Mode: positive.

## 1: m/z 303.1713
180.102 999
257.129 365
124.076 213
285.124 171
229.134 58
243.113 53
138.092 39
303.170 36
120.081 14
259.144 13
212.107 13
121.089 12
Ion formula probably C17H23N2O3+. Estimated probability 0.75. It comes off at 2.8 min.
Assigned peaks: 124.076 C7H10NO+; 180.102 C10H14NO2+; 229.134 C14H17N2O+ (loss of C3H6O2); 243.113 C14H15N2O2+ (loss of C3H8O); 257.129 C15H17N2O2+ (loss of C2H6O); 303.170 C17H23N2O3+ (precursor)

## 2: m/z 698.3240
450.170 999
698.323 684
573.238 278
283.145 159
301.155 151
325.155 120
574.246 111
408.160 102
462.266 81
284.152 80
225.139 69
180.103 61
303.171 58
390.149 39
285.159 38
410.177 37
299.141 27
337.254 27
Ion formula probably C35H48N5O8S+. Estimated probability 0.74. It comes off at 2.8 min.
Assigned peaks: 180.103 C10H14NO2+; 303.171 C17H23N2O3+; 408.160 C19H26N3O5S+; 450.170 C21H28N3O6S+; 573.238 C28H37N4O7S+; 698.323 C35H48N5O8S+ (precursor)
Structure candidates for C35H47N5O8S [M+H]+, most likely first: C=CC1=C(C)C(Cc2[nH]c(Cc3[nH]c(CC4NC(=O)C(CC)=C4C)c(C)c3CCC(=O)O)c(CCC(=O)NCCS(=O)(=O)O)c2C)NC1=O (in silico), p=15%; not listed, p=85%

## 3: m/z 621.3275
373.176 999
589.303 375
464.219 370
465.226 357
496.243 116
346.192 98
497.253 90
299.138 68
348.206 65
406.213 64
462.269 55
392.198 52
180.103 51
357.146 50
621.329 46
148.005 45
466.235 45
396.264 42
Ion formula probably C34H45N4O7+. Estimated probability 0.74. It comes off at 2.8 min.
Assigned peaks: 180.103 C10H14NO2+; 299.138 C17H19N2O3+; 346.192 C22H24N3O+; 357.146 C19H21N2O5+; 373.176 C20H25N2O5+; 392.198 C23H26N3O3+; 396.264 C24H34N3O2+; 406.213 C24H28N3O3+; 464.219 C26H30N3O5+; 466.235 C26H32N3O5+; 496.243 C27H34N3O6+; 497.253 C29H37O7+; 589.303 C33H41N4O6+ (loss of CH4O); 621.329 C34H45N4O7+ (precursor)

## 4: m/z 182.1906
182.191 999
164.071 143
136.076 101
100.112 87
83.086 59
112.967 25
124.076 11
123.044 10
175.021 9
Composition C12H24N+; not identified further. It comes off at 2.4 min.

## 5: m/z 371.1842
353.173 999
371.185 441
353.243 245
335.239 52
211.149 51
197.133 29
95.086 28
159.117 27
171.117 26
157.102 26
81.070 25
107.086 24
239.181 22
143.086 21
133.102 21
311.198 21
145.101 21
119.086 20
Ion formula probably C20H28NaO5+. Estimated probability 0.53. It comes off at 3.2 min.
Assigned peaks: 353.173 C20H26NaO4+ (loss of H2O); 371.185 C20H28NaO5+ (precursor)

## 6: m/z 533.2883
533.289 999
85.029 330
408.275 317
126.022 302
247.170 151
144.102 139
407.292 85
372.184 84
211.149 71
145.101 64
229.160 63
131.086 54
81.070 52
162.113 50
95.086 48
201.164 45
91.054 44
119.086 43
Ion formula probably C25H45N2O8S+. Estimated probability 0.68. It comes off at 3.1 min.
Assigned peaks: 81.070 C6H9+; 85.029 C4H5O2+; 91.054 C7H7+; 95.086 C7H11+; 119.086 C9H11+; 126.022 C2H8NO3S+; 131.086 C10H11+; 144.102 C7H14NO2+; 145.101 C11H13+; 162.113 C7H16NO3+; 201.164 C15H21+; 211.149 C16H19+; 229.160 C16H21O+; 247.170 C16H23O2+; 372.184 C18H30NO5S+; 407.292 C23H39N2O4+; 408.275 C23H38NO5+; 533.289 C25H45N2O8S+ (precursor)
Structure candidates for C25H44N2O8S [M+H]+, most likely first: C[N+](C)(C)CC(CC(=O)[O-])OC(=O)CCCCC=CCC=CCCCCCC(=O)NCCS(=O)(=O)O (in silico), p=15%; not listed, p=85%

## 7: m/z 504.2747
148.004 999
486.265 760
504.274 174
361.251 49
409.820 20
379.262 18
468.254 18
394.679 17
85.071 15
Ion formula probably C26H43NNaO5S+. Class: Steroids and steroid derivatives. Estimated probability 0.78. It comes off at 3.3 min.
Assigned peaks: 486.265 C26H41NNaO4S+ (loss of H2O); 504.274 C26H43NNaO5S+ (precursor)
Structure candidates for C26H43NO5S [M+Na]+, most likely first: CC(CCC(=O)NCCS(=O)(=O)O)C1CCC2C3CC=C4CC(O)CCC4(C)C3CCC12C, p=17%; not listed, p=83%

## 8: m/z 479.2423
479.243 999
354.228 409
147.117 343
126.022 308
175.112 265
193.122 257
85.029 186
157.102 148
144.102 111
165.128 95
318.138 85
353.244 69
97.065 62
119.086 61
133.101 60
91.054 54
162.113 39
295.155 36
Formula candidates: C21H39N2O8S+ (score 0.71, explains 100%). If C21H39N2O8S+: fragments: 354.228 C19H32NO5+, 353.244 C19H33N2O4+, 318.138 C14H24NO5S+, 295.155 C16H23O5+, 193.122 C12H17O2+, 175.112 C12H15O+, 165.128 C11H17O+, 162.113 C7H16NO3+, 157.102 C12H13+, 147.117 C11H15+, 144.102 C7H14NO2+, 133.101 C10H13+, 126.022 C2H8NO3S+, 119.086 C9H11+, 97.065 C6H9O+, 91.054 C7H7+, 85.029 C4H5O2+. It comes off at 2.3 min.

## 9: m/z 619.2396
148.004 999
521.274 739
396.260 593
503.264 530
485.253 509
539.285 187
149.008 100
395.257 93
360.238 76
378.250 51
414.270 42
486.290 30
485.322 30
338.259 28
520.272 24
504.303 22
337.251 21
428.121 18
Ion C26H45NNaO10S2+, likely [M+Na]+ of C26H45NO10S2; structure open. The selected precursor is its M+1 isotope peak. Estimated probability 0.81. It comes off at 2.8 min.

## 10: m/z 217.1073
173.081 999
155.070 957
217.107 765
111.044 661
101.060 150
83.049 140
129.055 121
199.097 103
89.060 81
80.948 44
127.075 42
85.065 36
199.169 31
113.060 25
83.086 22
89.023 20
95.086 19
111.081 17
Tentatively Lactone G (AA-DEG), O=C1CCCCC(=O)OCCOCCO1 (C10H16O5, [M+H]+). Estimated probability 0.62. It comes off at 2.5 min.
Assigned peaks: 83.049 C5H7O+; 89.060 C4H9O2+; 101.060 C5H9O2+; 111.044 C6H7O2+; 127.075 C7H11O2+ (loss of C3H6O3); 129.055 C6H9O3+ (loss of C4H8O2); 155.070 C8H11O3+ (loss of C2H6O2); 173.081 C8H13O4+ (loss of C2H4O); 199.097 C10H15O4+ (loss of H2O); 217.107 C10H17O5+ (precursor)
Structure candidates for C10H16O5 [M+H]+, most likely first: Lactone G (AA-DEG), O=C1CCCCC(=O)OCCOCCO1, p=62%; not listed, p=38%

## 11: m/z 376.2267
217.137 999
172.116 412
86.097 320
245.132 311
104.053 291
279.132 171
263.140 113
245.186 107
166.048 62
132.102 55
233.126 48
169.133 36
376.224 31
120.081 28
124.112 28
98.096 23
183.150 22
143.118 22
Ion C17H34N3O4S+, likely [M+H]+ of C17H33N3O4S; structure open. Class: Carboxylic acids and derivatives. A better scan would help confirm this. Estimated probability 0.90. It comes off at 2.3 min.
Assigned peaks: 86.097 C5H12N+; 104.053 C4H10NS+; 132.102 C6H14NO2+; 172.116 C9H18NS+; 217.137 C10H21N2OS+; 245.132 C11H21N2O2S+; 245.186 C12H25N2O3+; 376.224 C17H34N3O4S+ (precursor)

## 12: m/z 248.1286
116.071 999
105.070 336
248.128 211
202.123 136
Tentatively 1-(3-phenylpropanoyl)pyrrolidine-2-carboxylic acid, O=C(O)C1CCCN1C(=O)CCc1ccccc1 (C14H17NO3, [M+H]+). Class: Carboxylic acids and derivatives. Estimated probability 0.59. It comes off at 3.0 min.
Assigned peaks: 105.070 C8H9+; 116.071 C5H10NO2+; 202.123 C13H16NO+ (loss of CH2O2); 248.128 C14H18NO3+ (precursor)
Structure candidates for C14H17NO3 [M+H]+, most likely first: 1-(3-phenylpropanoyl)pyrrolidine-2-carboxylic acid, O=C(O)C1CCCN1C(=O)CCc1ccccc1, p=59%; not listed, p=41%

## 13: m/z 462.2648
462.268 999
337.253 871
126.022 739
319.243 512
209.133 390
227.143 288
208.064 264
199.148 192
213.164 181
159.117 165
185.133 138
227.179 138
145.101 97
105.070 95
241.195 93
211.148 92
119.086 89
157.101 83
Ion formula probably C26H40NO4S+. Estimated probability 0.64. It comes off at 2.8 min.
Assigned peaks: 105.070 C8H9+; 119.086 C9H11+; 126.022 C2H8NO3S+; 145.101 C11H13+; 157.101 C12H13+; 159.117 C12H15+; 185.133 C14H17+; 199.148 C15H19+; 208.064 C7H14NO4S+; 209.133 C16H17+; 211.148 C16H19+; 213.164 C16H21+; 227.143 C16H19O+; 241.195 C18H25+; 319.243 C24H31+; 337.253 C24H33O+; 462.268 C26H40NO4S+ (precursor)

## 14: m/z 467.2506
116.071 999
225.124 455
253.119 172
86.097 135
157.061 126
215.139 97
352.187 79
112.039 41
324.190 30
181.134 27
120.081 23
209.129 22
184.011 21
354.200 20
Ion formula probably C22H35N4O7+. Estimated probability 0.53. It comes off at 2.3 min.
Assigned peaks: 86.097 C5H12N+; 112.039 C5H6NO2+; 116.071 C5H10NO2+; 157.061 C6H9N2O3+; 215.139 C10H19N2O3+; 225.124 C11H17N2O3+; 253.119 C12H17N2O4+; 352.187 C17H26N3O5+

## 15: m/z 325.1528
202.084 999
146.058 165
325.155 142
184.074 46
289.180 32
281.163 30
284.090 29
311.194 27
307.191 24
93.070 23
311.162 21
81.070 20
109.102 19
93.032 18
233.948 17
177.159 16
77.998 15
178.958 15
Ion C17H22N2NaO3+, likely [M+Na]+ of C17H22N2O3; structure open. Estimated probability 0.72. It comes off at 2.5 min.
Assigned peaks: 146.058 C7H9NNaO+; 184.074 C10H11NNaO+; 202.084 C10H13NNaO2+; 325.155 C17H22N2NaO3+ (precursor)

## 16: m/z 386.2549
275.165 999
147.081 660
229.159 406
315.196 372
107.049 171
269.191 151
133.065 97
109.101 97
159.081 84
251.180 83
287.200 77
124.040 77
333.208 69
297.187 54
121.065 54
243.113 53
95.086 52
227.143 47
Ion formula probably C20H36NO6+. A better scan would help confirm this. Estimated probability 0.67. It comes off at 2.7 min.
Assigned peaks: 95.086 C7H11+; 107.049 C7H7O+; 109.101 C8H13+; 121.065 C8H9O+; 133.065 C9H9O+; 147.081 C10H11O+; 159.081 C11H11O+; 251.180 C19H23+; 269.191 C19H25O+; 275.165 C17H23O3+; 287.200 C19H27O2+ (loss of CH9NO4); 297.187 C20H25O2+ (loss of H11NO4); 315.196 C20H27O3+ (loss of H9NO3); 333.208 C20H29O4+ (loss of 2 H2O + NH3)

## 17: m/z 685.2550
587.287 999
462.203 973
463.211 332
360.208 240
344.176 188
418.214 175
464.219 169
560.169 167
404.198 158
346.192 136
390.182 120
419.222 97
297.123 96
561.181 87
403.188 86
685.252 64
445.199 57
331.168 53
Ion C33H41N4O10S+, likely [M+H]+ of C33H40N4O10S; structure open. Class: Tetrapyrroles and derivatives. Estimated probability 0.77. It comes off at 2.4 min.
Assigned peaks: 331.168 C15H27N2O4S+; 346.192 C22H24N3O+; 360.208 C23H26N3O+; 404.198 C24H26N3O3+; 418.214 C25H28N3O3+; 462.203 C26H28N3O5+; 464.219 C26H30N3O5+; 560.169 C26H30N3O9S+; 561.181 C28H33O10S+; 587.287 C33H39N4O6+ (loss of H2O4S); 685.252 C33H41N4O10S+ (precursor)
Structure candidates for C33H40N4O10S [M+H]+, most likely first: CCC1=C(C)C(=CC2=NC(=Cc3[nH]c(CC4NC(=O)C(C)=C4C(C)OS(=O)(=O)O)c(C)c3CCC(=O)O)C(CCC(=O)O)=C2C)NC1=O (in silico), p=10%; not listed, p=90%

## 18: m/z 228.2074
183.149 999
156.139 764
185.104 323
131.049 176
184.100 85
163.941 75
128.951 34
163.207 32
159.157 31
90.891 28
Ion formula probably C12H26N3O+. This spectrum alone may not be enough to confirm it. Estimated probability 0.71. It comes off at 3.0 min.
Assigned peaks: 156.139 C9H18NO+ (loss of C3H8N2); 183.149 C10H19N2O+ (loss of C2H7N)

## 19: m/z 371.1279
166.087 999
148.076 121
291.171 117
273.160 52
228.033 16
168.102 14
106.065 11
Formula candidates: C16H23N2O6S+ (score 0.78, explains 100%). The first would be C16H22N2O6S as [M+H]+. If C16H23N2O6S+: fragment formulas: 291.171 C16H23N2O3+, 273.160 C16H21N2O2+, 166.087 C9H12NO2+, 148.076 C9H10NO+. Losses from the precursor: SO3 to 291.171. It comes off at 2.4 min.

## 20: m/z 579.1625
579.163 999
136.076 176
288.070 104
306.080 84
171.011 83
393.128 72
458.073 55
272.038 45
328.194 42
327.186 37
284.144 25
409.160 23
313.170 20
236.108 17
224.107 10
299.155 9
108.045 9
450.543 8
Composition C30H31N2O6S2+; not identified further. Estimated probability 0.93. It comes off at 3.0 min.
Assigned peaks: 108.045 C6H6NO+; 136.076 C8H10NO+; 171.011 C7H7O3S+; 224.107 C15H14NO+; 236.108 C16H14NO+; 272.038 C14H10NO3S+; 284.144 C21H18N+; 288.070 C15H14NO3S+; 299.155 C21H19N2+; 306.080 C15H16NO4S+; 313.170 C22H21N2+; 327.186 C23H23N2+; 328.194 C23H24N2+•; 393.128 C22H21N2O3S+; 409.160 C23H25N2O3S+; 458.073 C22H20NO6S2+; 579.163 C30H31N2O6S2+ (precursor)
Structure candidates for C30H31N2O6S2 [M]+, most likely first: CCNc1ccc(C(=C2C=CC(=[N+](CC)Cc3cccc(S(=O)(=O)O)c3)C=C2)c2ccccc2S(=O)(=O)O)cc1, p=30%; not listed, p=70%

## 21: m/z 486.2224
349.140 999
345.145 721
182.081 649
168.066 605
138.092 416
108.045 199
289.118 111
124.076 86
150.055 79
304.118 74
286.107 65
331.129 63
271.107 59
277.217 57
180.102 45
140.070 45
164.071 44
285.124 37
Formula candidates: C25H32N3O7+ (score 0.08, explains 100%). Small ions: 168.066 C8H10NO3+, 138.092 C8H12NO+, 124.076 C7H10NO+, 108.045 C6H6NO+. It comes off at 2.7 min.

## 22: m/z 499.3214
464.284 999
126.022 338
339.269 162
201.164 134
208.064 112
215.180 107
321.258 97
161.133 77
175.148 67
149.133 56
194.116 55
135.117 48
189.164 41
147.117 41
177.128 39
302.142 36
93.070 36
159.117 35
Ion formula probably C26H47N2O5S+. Estimated probability 0.65. It comes off at 3.3 min.
Assigned peaks: 126.022 C2H8NO3S+; 135.117 C10H15+; 147.117 C11H15+; 149.133 C11H17+; 161.133 C12H17+; 175.148 C13H19+; 189.164 C14H21+; 201.164 C15H21+; 208.064 C7H14NO4S+; 215.180 C16H23+; 339.269 C24H35O+; 464.284 C26H42NO4S+ (loss of H2O + NH3)
Structure candidates, most likely first: CC(CCC(=O)NCCS(=O)(=O)O)C1CCC2C3CC=C4CC(O)CCC4(C)C3CCC12C as [M+NH4]+, p=9%; CC(CCC(=O)NCCS(=O)(=O)O)C1CCC2C3C(O)CC4CC=CCC4(C)C3CCC12C as [M+NH4]+ (in silico), p=3%; CC(CCC(=O)NCCS(=O)(=O)O)C1CCC2C3C(O)CC4CC(N)CCC4(C)C3CCC12C as [M+H]+, p=3%; not listed, p=85%

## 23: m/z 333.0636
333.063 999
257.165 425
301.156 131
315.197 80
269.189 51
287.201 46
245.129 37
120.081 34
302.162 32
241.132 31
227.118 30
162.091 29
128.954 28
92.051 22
Composition C12H14N4NaO4S+; not identified further. Another ion of the same compound would help confirm this. It comes off at 3.1 min.

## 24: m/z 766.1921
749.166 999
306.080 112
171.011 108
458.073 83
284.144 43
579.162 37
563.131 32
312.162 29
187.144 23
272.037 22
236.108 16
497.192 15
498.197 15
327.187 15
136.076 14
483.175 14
Tentatively Acid Blue 9, CCN(Cc1cccc(S(=O)(=O)O)c1)c1ccc(C(=C2C=CC(=[N+](CC)Cc3cccc(S(=O)(=O)[O-])c3)C=C2)c2ccccc2S(=O)(=O)O)cc1 (C37H36N2O9S3, [M+NH4]+). Class: Benzene and substituted derivatives. Estimated probability 0.60. It comes off at 2.7 min.
Assigned peaks: 171.011 C7H7O3S+; 749.166 C37H37N2O9S3+ (loss of NH3)
Structure candidates for C37H36N2O9S3 [M+NH4]+, most likely first: Acid Blue 9, CCN(Cc1cccc(S(=O)(=O)O)c1)c1ccc(C(=C2C=CC(=[N+](CC)Cc3cccc(S(=O)(=O)[O-])c3)C=C2)c2ccccc2S(=O)(=O)O)cc1, p=60%; CCN(Cc1ccccc1S(=O)(=O)O)c1ccc(C(=C2C=CC(=[N+](CC)Cc3ccccc3S(=O)(=O)O)C=C2)c2ccccc2S(=O)(=O)[O-])cc1, p=7%; C.I. Acid Green 5, CCN(Cc1cccc(S(=O)(=O)O)c1)c1ccc(C(=C2C=CC(=[N+](CC)Cc3cccc(S(=O)(=O)[O-])c3)C=C2)c2ccc(S(=O)(=O)O)cc2)cc1, p=4%; CCN(Cc1ccc(S(=O)(=O)O)cc1)c1ccc(C(=C2C=CC(=[N+](CC)Cc3ccc(S(=O)(=O)O)cc3)C=C2)c2ccccc2S(=O)(=O)[O-])cc1, p=3%; not listed, p=26%

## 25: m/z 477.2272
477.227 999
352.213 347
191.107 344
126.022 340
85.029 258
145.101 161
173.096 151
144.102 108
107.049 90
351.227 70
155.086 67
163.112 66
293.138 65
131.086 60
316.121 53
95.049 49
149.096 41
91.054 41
Ion formula probably C21H37N2O8S+. Estimated probability 0.72. It comes off at 2.3 min.
Assigned peaks: 85.029 C4H5O2+; 91.054 C7H7+; 95.049 C6H7O+; 107.049 C7H7O+; 126.022 C2H8NO3S+; 131.086 C10H11+; 144.102 C7H14NO2+; 145.101 C11H13+; 149.096 C10H13O+; 155.086 C12H11+; 163.112 C11H15O+; 173.096 C12H13O+; 191.107 C12H15O2+; 293.138 C16H21O5+; 316.121 C14H22NO5S+; 351.227 C19H31N2O4+; 352.213 C19H30NO5+; 477.227 C21H37N2O8S+ (precursor)

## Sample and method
Species: Mus musculus
Instrument: Q Exactive
Preparation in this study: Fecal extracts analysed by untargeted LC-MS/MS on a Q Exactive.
Treatment: BSH active (BSH+)
Material: feces
Medium: high-fat diet
Data set: BSH diet mouse fecal QE
